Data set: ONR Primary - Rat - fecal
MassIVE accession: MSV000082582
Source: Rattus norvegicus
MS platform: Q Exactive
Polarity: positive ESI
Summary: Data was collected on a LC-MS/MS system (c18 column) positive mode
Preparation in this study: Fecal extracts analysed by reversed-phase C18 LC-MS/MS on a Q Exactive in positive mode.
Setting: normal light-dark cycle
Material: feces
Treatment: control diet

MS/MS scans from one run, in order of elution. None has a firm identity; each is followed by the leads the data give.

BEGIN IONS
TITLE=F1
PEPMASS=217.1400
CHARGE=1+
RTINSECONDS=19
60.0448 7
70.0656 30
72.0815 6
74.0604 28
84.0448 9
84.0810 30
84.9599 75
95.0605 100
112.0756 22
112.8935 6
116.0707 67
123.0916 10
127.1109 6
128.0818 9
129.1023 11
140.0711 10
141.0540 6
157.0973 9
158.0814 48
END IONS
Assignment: Formula: undetermined. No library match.

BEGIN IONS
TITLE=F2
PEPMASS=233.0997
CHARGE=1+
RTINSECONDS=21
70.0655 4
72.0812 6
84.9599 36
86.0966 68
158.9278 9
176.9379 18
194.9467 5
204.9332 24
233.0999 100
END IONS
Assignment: Formula: undetermined. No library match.

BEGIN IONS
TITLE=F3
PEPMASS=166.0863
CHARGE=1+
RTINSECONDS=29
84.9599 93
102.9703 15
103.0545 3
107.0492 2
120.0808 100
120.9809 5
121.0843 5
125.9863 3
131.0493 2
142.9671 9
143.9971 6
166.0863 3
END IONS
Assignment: Likely formula C9H11NO2 ([M+H]+, ion C9H12NO2+). Much of the strong signal is not assigned to this ion.

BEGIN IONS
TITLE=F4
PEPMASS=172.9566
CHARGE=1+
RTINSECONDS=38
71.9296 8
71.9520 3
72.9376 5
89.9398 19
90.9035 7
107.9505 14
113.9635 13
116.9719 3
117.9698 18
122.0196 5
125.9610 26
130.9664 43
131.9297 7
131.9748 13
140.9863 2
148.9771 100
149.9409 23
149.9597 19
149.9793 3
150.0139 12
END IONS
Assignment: Likely inorganic or metal-containing ion.

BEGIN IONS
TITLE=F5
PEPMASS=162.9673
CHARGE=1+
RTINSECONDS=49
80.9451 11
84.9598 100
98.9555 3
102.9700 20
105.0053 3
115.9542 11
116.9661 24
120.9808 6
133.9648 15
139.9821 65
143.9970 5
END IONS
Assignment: Likely inorganic or metal-containing ion.

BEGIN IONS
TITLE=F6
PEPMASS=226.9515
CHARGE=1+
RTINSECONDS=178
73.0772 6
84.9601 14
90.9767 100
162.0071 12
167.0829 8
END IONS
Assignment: Likely inorganic or metal-containing ion.

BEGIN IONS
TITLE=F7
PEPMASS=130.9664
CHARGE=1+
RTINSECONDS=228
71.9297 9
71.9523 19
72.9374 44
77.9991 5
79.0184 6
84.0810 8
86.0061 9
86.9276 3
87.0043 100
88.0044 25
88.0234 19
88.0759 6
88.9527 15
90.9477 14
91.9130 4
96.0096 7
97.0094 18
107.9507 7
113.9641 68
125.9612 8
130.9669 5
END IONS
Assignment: Reads as iron adduct ion (FeC2H5NO2+). A better scan would help confirm this.

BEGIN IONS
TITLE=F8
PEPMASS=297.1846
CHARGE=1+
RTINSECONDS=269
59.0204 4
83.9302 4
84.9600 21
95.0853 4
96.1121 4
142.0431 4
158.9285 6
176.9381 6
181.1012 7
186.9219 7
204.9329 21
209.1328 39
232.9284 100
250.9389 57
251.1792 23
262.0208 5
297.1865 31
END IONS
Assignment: The ion is C20H25O2+. A better scan would help confirm this. Much of the strong signal is not assigned to this ion.

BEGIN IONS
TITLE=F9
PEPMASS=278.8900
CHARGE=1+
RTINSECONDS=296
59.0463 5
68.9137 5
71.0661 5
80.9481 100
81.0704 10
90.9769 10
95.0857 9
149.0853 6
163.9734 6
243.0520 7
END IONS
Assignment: Formula: undetermined. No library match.

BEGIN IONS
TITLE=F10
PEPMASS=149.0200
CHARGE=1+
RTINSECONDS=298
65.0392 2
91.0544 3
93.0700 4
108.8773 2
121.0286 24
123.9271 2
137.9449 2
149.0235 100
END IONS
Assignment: Formula: undetermined. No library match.

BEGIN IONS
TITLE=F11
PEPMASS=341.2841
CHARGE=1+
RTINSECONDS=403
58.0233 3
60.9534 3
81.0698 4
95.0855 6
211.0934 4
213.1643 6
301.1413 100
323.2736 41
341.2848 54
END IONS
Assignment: The ion is C24H37O+. A better scan would help confirm this. Much of the strong signal is not assigned to this ion.
